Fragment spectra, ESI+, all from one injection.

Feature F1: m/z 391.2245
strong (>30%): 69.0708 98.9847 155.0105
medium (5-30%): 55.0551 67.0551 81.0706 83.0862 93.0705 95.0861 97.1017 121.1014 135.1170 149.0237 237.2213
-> Best ion formula, uncertain: C19H36O6P+. (p = 0.56). Collision energy 27.5.
Peak formulas, by exact mass: 237.2213 C16H29O+; 155.0105 C3H8O5P+; 149.0237 C8H5O3+; 135.1170 C10H15+; 121.1014 C9H13+; 98.9847 H4O4P+; 97.1017 C7H13+; 95.0861 C7H11+; 93.0705 C7H9+; 83.0862 C6H11+; 81.0706 C6H9+; 69.0708 C5H9+; 67.0551 C5H7+; 55.0551 C4H7+

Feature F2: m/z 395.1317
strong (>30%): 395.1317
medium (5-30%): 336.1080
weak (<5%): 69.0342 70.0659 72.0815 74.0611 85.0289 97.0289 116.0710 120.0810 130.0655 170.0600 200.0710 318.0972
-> Low-mass fragments fit 130.0655 C9H8N+, 120.0810 C8H10N+, 116.0710 C5H10NO2+, 97.0289 C5H5O2+, 85.0289 C4H5O2+. Commonly read as 130.0655 (indole methylene), 120.0810 (phenylalanine immonium), though other structures fit. No formula scored well. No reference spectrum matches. Collision energy 27.5.

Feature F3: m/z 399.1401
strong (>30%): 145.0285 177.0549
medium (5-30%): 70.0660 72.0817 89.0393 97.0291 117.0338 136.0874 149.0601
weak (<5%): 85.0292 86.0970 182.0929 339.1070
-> Low-mass fragments fit 136.0874 C7H10N3+, 97.0291 C5H5O2+, 89.0393 C7H5+. No formula scored well. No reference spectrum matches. Collision energy 27.5.

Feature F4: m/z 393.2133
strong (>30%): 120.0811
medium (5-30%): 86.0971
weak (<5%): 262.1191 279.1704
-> C19H29N4O5+; most likely C19H28N4O5 as [M+H]+. No structure assigned. Likely class: Polypeptides. (p = 0.95). Collision energy 27.5.
Peak formulas, by exact mass: 279.1704 C15H23N2O3+; 262.1191 C13H16N3O3+; 120.0811 C8H10N+; 86.0971 C5H12N+
Candidates for C19H28N4O5 [M+H]+, with the chance of each: Phe-Asn-Ile, CCC(C)C(NC(=O)C(CC(N)=O)NC(=O)C(N)Cc1ccccc1)C(=O)O, p=0.12; Phe-Asn-Leu, CC(C)CC(NC(=O)C(CC(N)=O)NC(=O)C(N)Cc1ccccc1)C(=O)O, p=0.04; not listed, p=0.84

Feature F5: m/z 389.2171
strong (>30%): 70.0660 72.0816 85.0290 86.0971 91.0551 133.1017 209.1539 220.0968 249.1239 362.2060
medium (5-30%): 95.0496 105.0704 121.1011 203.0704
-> Neutral losses: HCN to 362.2060, C6H12O6 to 209.1539. Low-mass fragments fit 133.1017 C10H13+, 121.1011 C9H13+, 105.0704 C8H9+, 95.0496 C6H7O+, 86.0971 C5H12N+, 85.0290 C4H5O2+. Commonly read as 86.0971 (leucine or isoleucine immonium), though other structures fit. No formula scored well. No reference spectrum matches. Collision energy 27.5.

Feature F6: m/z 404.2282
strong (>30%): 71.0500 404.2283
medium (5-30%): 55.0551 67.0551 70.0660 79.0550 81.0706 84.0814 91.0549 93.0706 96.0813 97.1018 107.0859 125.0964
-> Low-mass fragments fit 125.0964 C8H13O+, 107.0859 C8H11+, 97.1018 C7H13+, 96.0813 C6H10N+, 93.0706 C7H9+, 91.0549 C7H7+, 84.0814 C5H10N+. No formula scored well. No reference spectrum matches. Collision energy 27.5.

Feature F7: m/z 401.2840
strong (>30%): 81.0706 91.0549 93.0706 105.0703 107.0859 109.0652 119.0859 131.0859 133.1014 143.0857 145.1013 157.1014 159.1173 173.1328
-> Ranked ion formulas (unconfirmed): C29H37O+ 0.85. Under C29H37O+: fragment formulas: 173.1328 C13H17+, 159.1173 C12H15+, 157.1014 C12H13+, 145.1013 C11H13+, 143.0857 C11H11+, 133.1014 C10H13+, 131.0859 C10H11+, 119.0859 C9H11+, 109.0652 C7H9O+, 107.0859 C8H11+, 105.0703 C8H9+, 93.0706 C7H9+, 91.0549 C7H7+, 81.0706 C6H9+. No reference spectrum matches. Collision energy 27.5.

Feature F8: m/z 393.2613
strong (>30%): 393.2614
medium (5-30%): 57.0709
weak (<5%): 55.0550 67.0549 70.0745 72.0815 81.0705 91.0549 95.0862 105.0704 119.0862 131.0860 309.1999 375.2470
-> Best ion formula, uncertain: C21H38NaO5+. This spectrum alone may not be enough to confirm it. (p = 0.62). Collision energy 27.5.
Peak formulas, by exact mass: 393.2614 C21H38NaO5+ (precursor); 131.0860 C10H11+; 119.0862 C9H11+; 105.0704 C8H9+; 95.0862 C7H11+; 91.0549 C7H7+; 81.0705 C6H9+; 67.0549 C5H7+; 57.0709 C4H9+; 55.0550 C4H7+

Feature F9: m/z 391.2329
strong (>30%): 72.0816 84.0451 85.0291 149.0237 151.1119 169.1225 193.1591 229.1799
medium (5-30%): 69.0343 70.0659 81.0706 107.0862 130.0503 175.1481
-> Neutral losses: C6H10O5 to 229.1799. Low-mass fragments fit 169.1225 C10H17O2+, 151.1119 C10H15O+, 130.0503 C5H8NO3+, 107.0862 C8H11+, 85.0291 C4H5O2+, 84.0451 C4H6NO+. Commonly read as 84.0451 (glutamate or glutamine fragment), though other structures fit. No formula scored well. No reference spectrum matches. Collision energy 27.5.

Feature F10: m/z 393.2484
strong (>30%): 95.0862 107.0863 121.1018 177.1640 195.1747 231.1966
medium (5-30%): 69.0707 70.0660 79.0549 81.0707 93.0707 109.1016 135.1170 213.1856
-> Neutral losses: C6H10O5 to 231.1966, C6H12O6 to 213.1856. Low-mass fragments fit 135.1170 C10H15+, 121.1018 C9H13+, 109.1016 C8H13+, 107.0863 C8H11+, 95.0862 C7H11+, 79.0549 C6H7+. No formula scored well. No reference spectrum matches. Collision energy 27.5.

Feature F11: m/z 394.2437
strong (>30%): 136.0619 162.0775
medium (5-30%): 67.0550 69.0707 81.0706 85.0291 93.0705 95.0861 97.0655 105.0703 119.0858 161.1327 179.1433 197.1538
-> Low-mass fragments fit 162.0775 C7H8N5+, 161.1327 C12H17+, 136.0619 C5H6N5+, 119.0858 C9H11+, 105.0703 C8H9+, 97.0655 C6H9O+, 95.0861 C7H11+, 93.0705 C7H9+. Commonly read as 136.0619 (protonated adenine), though other structures fit. No formula scored well. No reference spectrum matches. Collision energy 27.5.

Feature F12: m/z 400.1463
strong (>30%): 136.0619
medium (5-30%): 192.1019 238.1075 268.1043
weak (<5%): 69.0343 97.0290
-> [M+H]+ of C15H21N5O8; a weak lead is Nc1ncnc2c1ncn2C1OC(COC2OC(CO)C(O)C2O)C(O)C1O or something close to it. Likely class: Purine nucleosides. (p = 0.51). Collision energy 27.5.
Peak formulas, by exact mass: 268.1043 C10H14N5O4+; 238.1075 C12H16NO4+; 192.1019 C11H14NO2+; 136.0619 C5H6N5+; 97.0290 C5H5O2+
Candidates for C15H21N5O8 [M+H]+, with the chance of each: Nc1ncnc2c1ncn2C1OC(COC2OC(CO)C(O)C2O)C(O)C1O, p=0.34; Nc1ncnc2c1ncn2C1OC(CO)C(OC2OC(CO)C(O)C2O)C1O, p=0.18; Nc1ncnc2c1ncn2C1OC(CO)C(O)C1OC1OC(CO)C(O)C1O, p=0.11; Nc1ncnc2c1ncn2C1OC(COC2OCC(O)C(O)C2O)C(O)C1O, p=0.04; OCC1OC(Nc2ncnc3c2ncn3C2OC(CO)C(O)C2O)C(O)C1O, p=0.04; not listed, p=0.29

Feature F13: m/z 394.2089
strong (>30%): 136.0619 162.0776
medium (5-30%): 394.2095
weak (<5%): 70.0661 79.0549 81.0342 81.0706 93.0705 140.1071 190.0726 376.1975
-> Best ion formula, uncertain: C18H28N5O5+. (p = 0.56). Collision energy 27.5.
Peak formulas, by exact mass: 394.2095 C18H28N5O5+ (precursor); 162.0776 C7H8N5+; 136.0619 C5H6N5+; 81.0706 C6H9+; 81.0342 C5H5O+; 70.0661 C4H8N+
Candidates for C18H27N5O5 [M+H]+, with the chance of each: CCCCCCCC(=O)OCC1OC(n2cnc3c(N)ncnc32)C(O)C1O, p=0.38; not listed, p=0.62

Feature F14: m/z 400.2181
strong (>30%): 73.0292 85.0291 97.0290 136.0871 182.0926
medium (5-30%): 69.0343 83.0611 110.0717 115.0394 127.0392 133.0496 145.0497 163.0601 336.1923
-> C16H34NO10+; most likely C16H30O10 as [M+NH4]+. No structure assigned. (p = 0.79). Collision energy 27.5.
Peak formulas, by exact mass: 163.0601 C6H11O5+; 145.0497 C6H9O4+; 133.0496 C5H9O4+; 127.0392 C6H7O3+; 115.0394 C5H7O3+; 97.0290 C5H5O2+; 85.0291 C4H5O2+; 73.0292 C3H5O2+; 69.0343 C4H5O+
Candidates for C16H30O10 [M+NH4]+, with the chance of each: CCCCCOC1OC(CO)C(OC2OCC(O)C(O)C2O)C(O)C1O, p=0.10; CCCCCOC1OC(COC2OCC(O)C(O)C2O)C(O)C(O)C1O (in silico), p=0.08; CC(C)CCOC1OC(COC2OCC(O)C(O)C2O)C(O)C(O)C1O, p=0.05; CCCC(C)OC1OC(COC2OCC(O)C(O)C2O)C(O)C(O)C1O, p=0.04; CCCCCOC1OC(COC2OCC(O)(CO)C2O)C(O)C(O)C1O, p=0.03; not listed, p=0.70

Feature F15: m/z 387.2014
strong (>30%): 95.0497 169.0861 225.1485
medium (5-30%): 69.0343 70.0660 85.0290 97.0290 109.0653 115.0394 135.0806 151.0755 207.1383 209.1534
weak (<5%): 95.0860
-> C19H31O8+; most likely C19H30O8 as [M+H]+. No structure assigned. (p = 0.84). Collision energy 27.5.
Peak formulas, by exact mass: 225.1485 C13H21O3+; 209.1534 C13H21O2+; 207.1383 C13H19O2+; 169.0861 C9H13O3+; 151.0755 C9H11O2+; 135.0806 C9H11O+; 115.0394 C5H7O3+; 109.0653 C7H9O+; 97.0290 C5H5O2+; 95.0860 C7H11+; 95.0497 C6H7O+; 85.0290 C4H5O2+; 69.0343 C4H5O+

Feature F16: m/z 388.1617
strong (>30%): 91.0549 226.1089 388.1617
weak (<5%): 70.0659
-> C18H22N5O5+; most likely C18H21N5O5 as [M+H]+. No structure assigned. (p = 0.99). Collision energy 27.5.
Peak formulas, by exact mass: 388.1617 C18H22N5O5+ (precursor); 226.1089 C12H12N5+; 91.0549 C7H7+
Candidates for C18H21N5O5 [M+H]+, with the chance of each: 6-Benzylaminopurine 9-(beta-glucoside), OCC1OC(n2cnc3c(NCc4ccccc4)ncnc32)C(O)C(O)C1O, p=0.30; Benzyladenine 7-O-glucoside, OCC1OC(n2cnc3ncnc(NCc4ccccc4)c32)C(O)C(O)C1O, p=0.09; not listed, p=0.61

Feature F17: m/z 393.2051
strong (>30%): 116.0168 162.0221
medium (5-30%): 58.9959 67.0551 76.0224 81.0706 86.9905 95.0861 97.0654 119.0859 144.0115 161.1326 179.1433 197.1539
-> Ranked ion formulas (unconfirmed): C17H33N2O6S+ 0.84. Top candidate: [M+H]+ of C17H32N2O6S. Under C17H33N2O6S+: fragment formulas: 197.1539 C12H21O2+, 179.1433 C12H19O+, 162.0221 C5H8NO3S+, 161.1326 C12H17+, 144.0115 C5H6NO2S+, 119.0859 C9H11+, 116.0168 C4H6NOS+, 97.0654 C6H9O+, 95.0861 C7H11+, 86.9905 C3H3OS+, 81.0706 C6H9+, 76.0224 C2H6NS+, 67.0551 C5H7+, 58.9959 C2H3S+. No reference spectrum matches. Collision energy 27.5.

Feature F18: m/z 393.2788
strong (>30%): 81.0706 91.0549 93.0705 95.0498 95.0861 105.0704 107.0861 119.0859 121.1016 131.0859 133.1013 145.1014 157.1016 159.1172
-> C27H37O2+; most likely C27H36O2 as [M+H]+. No structure assigned. (p = 0.74). Collision energy 27.5.
Peak formulas, by exact mass: 159.1172 C12H15+; 157.1016 C12H13+; 145.1014 C11H13+; 133.1013 C10H13+; 131.0859 C10H11+; 121.1016 C9H13+; 119.0859 C9H11+; 107.0861 C8H11+; 105.0704 C8H9+; 95.0861 C7H11+; 95.0498 C6H7O+; 93.0705 C7H9+; 91.0549 C7H7+; 81.0706 C6H9+
Candidates for C27H36O2 [M+H]+, with the chance of each: 3-hydroxy-10'-apo-alpha-carotenal, CC(C=CC=O)=CC=CC=C(C)C=CC=C(C)C=CC1C(C)=CC(O)CC1(C)C, p=0.37; not listed, p=0.63

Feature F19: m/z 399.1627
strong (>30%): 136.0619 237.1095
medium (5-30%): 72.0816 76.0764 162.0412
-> Neutral losses: C6H10O5 to 237.1095. Low-mass fragments fit 162.0412 C6H4N5O+, 136.0619 C5H6N5+. Commonly read as 136.0619 (protonated adenine), though other structures fit. Ranked ion formulas (unconfirmed): C15H23N6O7+ 0.27. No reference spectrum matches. Collision energy 27.5.

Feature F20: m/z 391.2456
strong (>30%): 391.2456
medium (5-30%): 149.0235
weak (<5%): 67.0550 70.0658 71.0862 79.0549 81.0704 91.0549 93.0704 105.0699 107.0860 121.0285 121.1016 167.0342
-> Best ion formula, uncertain: C21H36NaO5+. (p = 0.60). Collision energy 27.5.
Peak formulas, by exact mass: 391.2456 C21H36NaO5+ (precursor); 167.0342 C8H7O4+; 149.0235 C8H5O3+; 121.1016 C9H13+; 121.0285 C7H5O2+; 107.0860 C8H11+; 105.0699 C8H9+; 93.0704 C7H9+; 91.0549 C7H7+; 81.0704 C6H9+; 79.0549 C6H7+; 71.0862 C5H11+; 67.0550 C5H7+

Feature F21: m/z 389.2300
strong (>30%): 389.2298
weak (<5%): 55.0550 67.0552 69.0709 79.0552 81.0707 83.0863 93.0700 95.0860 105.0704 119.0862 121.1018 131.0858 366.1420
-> Best ion formula, uncertain: C21H34NaO5+. (p = 0.61). Collision energy 27.5.
Peak formulas, by exact mass: 389.2298 C21H34NaO5+ (precursor); 131.0858 C10H11+; 121.1018 C9H13+; 119.0862 C9H11+; 105.0704 C8H9+; 95.0860 C7H11+; 93.0700 C7H9+; 83.0863 C6H11+; 81.0707 C6H9+; 79.0552 C6H7+; 69.0709 C5H9+; 67.0552 C5H7+; 55.0550 C4H7+

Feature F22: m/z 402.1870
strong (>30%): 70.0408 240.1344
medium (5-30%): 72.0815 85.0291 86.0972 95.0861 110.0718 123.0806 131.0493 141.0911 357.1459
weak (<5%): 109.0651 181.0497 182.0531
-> Best ion formula, uncertain: C17H28N3O8+. (p = 0.51). Collision energy 27.5.
Peak formulas, by exact mass: 240.1344 C11H18N3O3+; 181.0497 C9H9O4+; 141.0911 C8H13O2+; 131.0493 C9H7O+; 123.0806 C8H11O+; 110.0718 C5H8N3+; 109.0651 C7H9O+; 95.0861 C7H11+; 86.0972 C5H12N+; 85.0291 C4H5O2+; 72.0815 C4H10N+

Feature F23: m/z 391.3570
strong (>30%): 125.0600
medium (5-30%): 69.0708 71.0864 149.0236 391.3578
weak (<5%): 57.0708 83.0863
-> C26H47O2+; most likely C26H46O2 as [M+H]+. No structure assigned. (p = 0.70). Collision energy 27.5.
Peak formulas, by exact mass: 391.3578 C26H47O2+ (precursor); 125.0600 C7H9O2+; 71.0864 C5H11+; 69.0708 C5H9+; 57.0708 C4H9+
Candidates for C26H46O2 [M+H]+, with the chance of each: CC(C)CCCC(C)CCCC(C)CCCC1(C)CCC2=C(C=CC(O)C2)O1, p=0.44; not listed, p=0.56

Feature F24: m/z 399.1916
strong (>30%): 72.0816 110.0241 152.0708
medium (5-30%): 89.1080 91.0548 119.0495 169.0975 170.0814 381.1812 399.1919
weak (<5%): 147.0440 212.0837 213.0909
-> C22H27N2O5+; most likely C22H26N2O5 as [M+H]+. No structure assigned. (p = 0.83). Collision energy 27.5.
Peak formulas, by exact mass: 399.1919 C22H27N2O5+ (precursor); 381.1812 C22H25N2O4+; 170.0814 C8H12NO3+; 169.0975 C8H13N2O2+; 152.0708 C8H10NO2+; 147.0440 C9H7O2+; 119.0495 C8H7O+; 110.0241 C5H4NO2+; 91.0548 C7H7+; 89.1080 C4H13N2+; 72.0816 C4H10N+

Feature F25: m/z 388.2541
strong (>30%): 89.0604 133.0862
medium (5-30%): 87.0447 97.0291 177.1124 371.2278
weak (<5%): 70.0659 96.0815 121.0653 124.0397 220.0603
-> Likely Octaethylene glycol, OCCOCCOCCOCCOCCOCCOCCOCCO (C16H34O9, [M+NH4]+). (p = 0.88). Collision energy 27.5.
Peak formulas, by exact mass: 371.2278 C16H35O9+; 177.1124 C8H17O4+ from *CCOCCOCCOCCO; 133.0862 C6H13O3+ from *CCOCCOCCO; 97.0291 C5H5O2+; 89.0604 C4H9O2+ from *CCOCCO; 87.0447 C4H7O2+
Candidates for C16H34O9 [M+NH4]+, with the chance of each: Octaethylene glycol, OCCOCCOCCOCCOCCOCCOCCOCCO, p=0.88; not listed, p=0.12

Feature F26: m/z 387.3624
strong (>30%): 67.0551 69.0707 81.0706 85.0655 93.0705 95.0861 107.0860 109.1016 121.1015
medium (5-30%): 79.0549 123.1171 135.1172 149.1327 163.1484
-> C27H47O+; most likely C27H46O as [M+H]+. No structure assigned. (p = 0.90). Collision energy 27.5.
Peak formulas, by exact mass: 163.1484 C12H19+; 149.1327 C11H17+; 135.1172 C10H15+; 123.1171 C9H15+; 121.1015 C9H13+; 109.1016 C8H13+; 107.0860 C8H11+; 95.0861 C7H11+; 93.0705 C7H9+; 85.0655 C5H9O+; 81.0706 C6H9+; 79.0549 C6H7+; 69.0707 C5H9+; 67.0551 C5H7+
Candidates for C27H46O [M+H]+, with the chance of each: CC(C)C=CCC(C)C1CCC2C3CCC4CC(O)CCC4(C)C3CCC12C (in silico), p=0.13; CC(C)CC=CC(C)C1CCC2C(CC=C3CC(O)CCC3C)CCCC12C, p=0.08; CC(CC=CC(C)(C)O)C1CCC2C3CCC4CCCCC4(C)C3CCC12C, p=0.07; not listed, p=0.72

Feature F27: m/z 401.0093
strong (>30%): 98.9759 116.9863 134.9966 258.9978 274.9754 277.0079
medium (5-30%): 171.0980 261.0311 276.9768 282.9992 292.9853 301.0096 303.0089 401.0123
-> Reads as calcium adduct ion (CaC13H15NO9S+). (p = 0.72). Collision energy 27.5.

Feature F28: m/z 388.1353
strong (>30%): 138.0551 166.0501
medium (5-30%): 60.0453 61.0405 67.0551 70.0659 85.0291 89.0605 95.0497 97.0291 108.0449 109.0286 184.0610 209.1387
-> Best ion formula, uncertain: C15H22N3O9+. This spectrum alone may not be enough to confirm it. (p = 0.54). Collision energy 27.5.
Peak formulas, by exact mass: 184.0610 C8H10NO4+; 166.0501 C8H8NO3+; 138.0551 C7H8NO2+; 109.0286 C6H5O2+; 108.0449 C6H6NO+; 97.0291 C5H5O2+; 95.0497 C6H7O+; 89.0605 C4H9O2+; 85.0291 C4H5O2+; 70.0659 C4H8N+; 67.0551 C5H7+; 60.0453 C2H6NO+

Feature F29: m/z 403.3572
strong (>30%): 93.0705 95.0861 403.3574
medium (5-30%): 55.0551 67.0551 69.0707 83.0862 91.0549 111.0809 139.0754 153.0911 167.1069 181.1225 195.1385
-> Best ion formula, uncertain: C27H47O2+. (p = 0.89). Collision energy 27.5.
Peak formulas, by exact mass: 403.3574 C27H47O2+ (precursor); 195.1385 C12H19O2+; 181.1225 C11H17O2+; 167.1069 C10H15O2+; 153.0911 C9H13O2+; 139.0754 C8H11O2+; 111.0809 C7H11O+; 95.0861 C7H11+; 93.0705 C7H9+; 91.0549 C7H7+; 83.0862 C6H11+; 69.0707 C5H9+; 67.0551 C5H7+; 55.0551 C4H7+

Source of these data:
Study organism: Pterocarpus macrocarpus
MS platform: Q Exactive
Title: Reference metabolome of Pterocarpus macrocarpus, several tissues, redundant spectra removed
